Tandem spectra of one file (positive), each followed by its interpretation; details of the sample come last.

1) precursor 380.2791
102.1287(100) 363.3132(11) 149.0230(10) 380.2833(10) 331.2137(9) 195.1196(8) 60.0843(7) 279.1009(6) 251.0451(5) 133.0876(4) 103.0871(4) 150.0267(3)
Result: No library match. Ranked ion formulas (unconfirmed): C22H38NO4+, score 0.49. Low-mass fragments fit 102.1287 C6H16N+. Observed at 0.1 min.

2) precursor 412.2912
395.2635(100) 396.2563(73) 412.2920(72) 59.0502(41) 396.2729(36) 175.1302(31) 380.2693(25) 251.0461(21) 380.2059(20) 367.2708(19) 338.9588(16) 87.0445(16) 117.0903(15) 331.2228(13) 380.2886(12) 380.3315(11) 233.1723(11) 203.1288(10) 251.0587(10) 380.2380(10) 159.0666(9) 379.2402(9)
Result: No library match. No confident formula. Losses from the precursor: CH3NO to 367.2708. Low-mass fragments fit 87.0445 C4H7O2+, 59.0502 C3H7O+. Observed at 0.1 min.

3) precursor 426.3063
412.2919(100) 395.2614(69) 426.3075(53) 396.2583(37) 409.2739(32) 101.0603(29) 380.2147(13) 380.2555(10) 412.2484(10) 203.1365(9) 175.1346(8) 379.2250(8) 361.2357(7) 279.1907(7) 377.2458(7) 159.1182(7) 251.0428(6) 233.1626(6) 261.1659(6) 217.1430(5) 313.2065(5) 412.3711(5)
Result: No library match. No confident formula. Low-mass fragments fit 159.1182 C12H15+, 101.0603 C5H9O2+. Observed at 0.1 min.

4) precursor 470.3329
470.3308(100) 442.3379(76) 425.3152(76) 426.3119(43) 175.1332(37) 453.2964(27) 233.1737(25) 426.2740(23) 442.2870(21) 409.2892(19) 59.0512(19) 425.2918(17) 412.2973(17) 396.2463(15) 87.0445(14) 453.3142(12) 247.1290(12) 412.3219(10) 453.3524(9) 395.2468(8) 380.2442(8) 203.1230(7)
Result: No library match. No confident formula. Losses from the precursor: CH3NO to 425.3152. Low-mass fragments fit 87.0445 C4H7O2+. Observed at 0.1 min.

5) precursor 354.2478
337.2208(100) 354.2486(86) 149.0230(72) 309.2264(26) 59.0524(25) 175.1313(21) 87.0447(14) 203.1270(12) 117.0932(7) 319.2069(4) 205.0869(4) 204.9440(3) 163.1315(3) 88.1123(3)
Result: Tentative composition C16H36NO7+. A better scan would help confirm this. Observed at 0.2 min.

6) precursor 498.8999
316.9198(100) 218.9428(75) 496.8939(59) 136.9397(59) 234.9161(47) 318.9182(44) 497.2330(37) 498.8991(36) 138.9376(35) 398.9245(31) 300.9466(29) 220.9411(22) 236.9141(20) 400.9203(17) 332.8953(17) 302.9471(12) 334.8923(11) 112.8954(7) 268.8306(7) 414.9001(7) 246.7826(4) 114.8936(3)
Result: Likely inorganic or metal-containing ion. Observed at 0.4 min.

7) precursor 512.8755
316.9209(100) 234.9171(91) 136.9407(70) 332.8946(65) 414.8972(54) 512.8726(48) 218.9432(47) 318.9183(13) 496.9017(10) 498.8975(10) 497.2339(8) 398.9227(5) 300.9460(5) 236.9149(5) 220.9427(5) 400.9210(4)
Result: Likely inorganic or metal-containing ion. Observed at 0.4 min.

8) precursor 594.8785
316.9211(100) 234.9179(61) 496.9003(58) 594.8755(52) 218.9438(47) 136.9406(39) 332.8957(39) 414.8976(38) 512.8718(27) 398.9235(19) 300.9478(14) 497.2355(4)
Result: Likely inorganic or metal-containing ion. Observed at 0.4 min.

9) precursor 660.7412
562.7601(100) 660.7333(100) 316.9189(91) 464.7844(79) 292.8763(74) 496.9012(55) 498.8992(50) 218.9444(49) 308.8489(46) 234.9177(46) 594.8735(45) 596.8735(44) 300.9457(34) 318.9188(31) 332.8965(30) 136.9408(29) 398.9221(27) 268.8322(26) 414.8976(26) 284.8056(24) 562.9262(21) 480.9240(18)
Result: Likely inorganic or metal-containing ion. Observed at 0.4 min.

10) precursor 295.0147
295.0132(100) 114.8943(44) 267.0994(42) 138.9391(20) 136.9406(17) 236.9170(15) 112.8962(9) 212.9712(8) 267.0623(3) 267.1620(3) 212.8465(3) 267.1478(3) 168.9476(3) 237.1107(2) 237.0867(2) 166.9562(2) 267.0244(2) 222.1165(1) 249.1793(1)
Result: Likely inorganic or metal-containing ion. A better scan would help confirm this. Observed at 0.4 min.

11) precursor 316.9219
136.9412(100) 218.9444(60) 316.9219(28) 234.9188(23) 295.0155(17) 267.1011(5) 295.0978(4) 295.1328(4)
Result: Probably not a sample metabolite as such: salt cluster ion, C4H9O8PNaK2+. Observed at 0.4 min.

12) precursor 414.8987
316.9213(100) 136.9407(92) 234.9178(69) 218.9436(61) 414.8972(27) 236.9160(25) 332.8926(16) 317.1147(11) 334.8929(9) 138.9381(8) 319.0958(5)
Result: Likely inorganic or metal-containing ion. Observed at 0.4 min.

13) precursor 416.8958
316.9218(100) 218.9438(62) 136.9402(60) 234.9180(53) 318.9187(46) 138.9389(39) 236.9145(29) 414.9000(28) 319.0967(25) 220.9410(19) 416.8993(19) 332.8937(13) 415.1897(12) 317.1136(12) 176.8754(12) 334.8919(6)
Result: Likely inorganic or metal-containing ion. Observed at 0.4 min.

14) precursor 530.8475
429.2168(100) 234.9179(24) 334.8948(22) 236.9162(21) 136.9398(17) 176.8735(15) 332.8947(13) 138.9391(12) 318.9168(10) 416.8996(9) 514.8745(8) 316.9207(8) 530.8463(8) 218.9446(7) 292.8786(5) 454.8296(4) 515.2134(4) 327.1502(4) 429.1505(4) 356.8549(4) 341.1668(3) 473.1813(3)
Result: Likely inorganic or metal-containing ion. Observed at 0.5 min.

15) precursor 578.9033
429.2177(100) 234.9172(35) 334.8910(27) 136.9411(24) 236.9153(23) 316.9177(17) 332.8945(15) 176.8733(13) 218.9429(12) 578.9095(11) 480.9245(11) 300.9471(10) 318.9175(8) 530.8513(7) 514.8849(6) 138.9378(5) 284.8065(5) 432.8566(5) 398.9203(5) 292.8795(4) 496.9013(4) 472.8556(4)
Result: Likely inorganic or metal-containing ion. Observed at 0.5 min.

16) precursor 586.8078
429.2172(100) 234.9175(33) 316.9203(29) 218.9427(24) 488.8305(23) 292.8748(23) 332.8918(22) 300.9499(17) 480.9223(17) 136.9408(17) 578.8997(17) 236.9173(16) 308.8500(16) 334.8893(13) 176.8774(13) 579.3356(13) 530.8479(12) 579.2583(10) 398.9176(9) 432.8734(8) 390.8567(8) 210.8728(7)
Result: Likely inorganic or metal-containing ion. Observed at 0.5 min.

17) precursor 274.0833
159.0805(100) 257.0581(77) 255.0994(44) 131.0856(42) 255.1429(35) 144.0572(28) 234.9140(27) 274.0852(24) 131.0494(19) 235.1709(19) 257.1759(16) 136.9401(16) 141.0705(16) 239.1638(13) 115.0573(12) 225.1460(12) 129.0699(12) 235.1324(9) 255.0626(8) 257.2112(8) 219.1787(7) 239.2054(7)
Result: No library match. No confident formula. Losses from the precursor: NH3 to 257.0581. Low-mass fragments fit 141.0705 C11H9+, 131.0856 C10H11+, 129.0699 C10H9+. Observed at 0.5 min.

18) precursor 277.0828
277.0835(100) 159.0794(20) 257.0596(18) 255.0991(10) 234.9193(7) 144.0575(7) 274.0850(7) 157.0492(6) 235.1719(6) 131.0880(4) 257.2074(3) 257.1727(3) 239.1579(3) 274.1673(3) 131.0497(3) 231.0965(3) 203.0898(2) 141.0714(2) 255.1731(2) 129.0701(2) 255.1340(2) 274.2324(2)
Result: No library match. No confident formula. Low-mass fragments fit 129.0701 C10H9+. Observed at 0.5 min.

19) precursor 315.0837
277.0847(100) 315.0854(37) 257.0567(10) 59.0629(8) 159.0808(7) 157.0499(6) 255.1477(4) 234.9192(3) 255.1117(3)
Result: Tentative composition C17H15O6+. May be an in-source fragment. Much of the strong signal is not assigned to this ion. Observed at 0.5 min.

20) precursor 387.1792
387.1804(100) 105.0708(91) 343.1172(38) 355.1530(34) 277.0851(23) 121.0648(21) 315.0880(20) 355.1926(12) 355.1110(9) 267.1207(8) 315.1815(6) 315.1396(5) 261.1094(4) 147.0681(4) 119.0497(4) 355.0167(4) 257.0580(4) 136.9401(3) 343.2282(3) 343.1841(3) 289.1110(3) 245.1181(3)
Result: Likely formula C22H26O6 ([M+H]+, ion C22H27O6+). Likely class: Dioxanes. Observed at 0.5 min.
Fragment ions: 387.1804 precursor; 355.1530 C21H23O5+; 343.1172 C19H19O6+; 315.1396 C22H19O2+; 315.0880 C17H15O6+; 121.0648 C8H9O+; 119.0497 C8H7O+; 105.0708 C8H9+
Structure candidates for C22H26O6 [M+H]+, most likely first: Cc1ccc(C2OC3COC(c4ccc(C)cc4)OC3C(C(O)CO)O2)cc1: 48%; Cc1ccc(C2OC3COC(c4ccccc4C)OC3C(C(O)CO)O2)cc1: 10%; Cc1cccc(C2OC3COC(c4cccc(C)c4)OC3C(C(O)CO)O2)c1: 7%; something else: 35%

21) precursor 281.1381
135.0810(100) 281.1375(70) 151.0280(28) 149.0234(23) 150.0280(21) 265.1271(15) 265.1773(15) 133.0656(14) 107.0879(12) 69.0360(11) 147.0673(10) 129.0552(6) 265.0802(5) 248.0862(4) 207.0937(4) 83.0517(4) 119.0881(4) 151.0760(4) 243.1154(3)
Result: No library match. No confident formula. Losses from the precursor: C6H10O4 to 135.0810. Low-mass fragments fit 135.0810 C9H11O+, 129.0552 C6H9O3+. Observed at 0.5 min.

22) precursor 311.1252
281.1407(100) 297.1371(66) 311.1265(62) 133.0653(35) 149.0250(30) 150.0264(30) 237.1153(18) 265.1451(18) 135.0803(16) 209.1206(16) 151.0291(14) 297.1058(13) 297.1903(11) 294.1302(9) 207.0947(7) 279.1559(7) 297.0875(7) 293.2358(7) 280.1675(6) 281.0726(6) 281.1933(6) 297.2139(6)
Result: Tentative composition C11H23N2O6S+. This spectrum alone may not be enough to confirm it. Observed at 0.5 min.

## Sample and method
Species: Mus musculus
Sample metadata: material: retinal tissue; sex: male; method: QTOF positive mode; time: 1 year old
Study: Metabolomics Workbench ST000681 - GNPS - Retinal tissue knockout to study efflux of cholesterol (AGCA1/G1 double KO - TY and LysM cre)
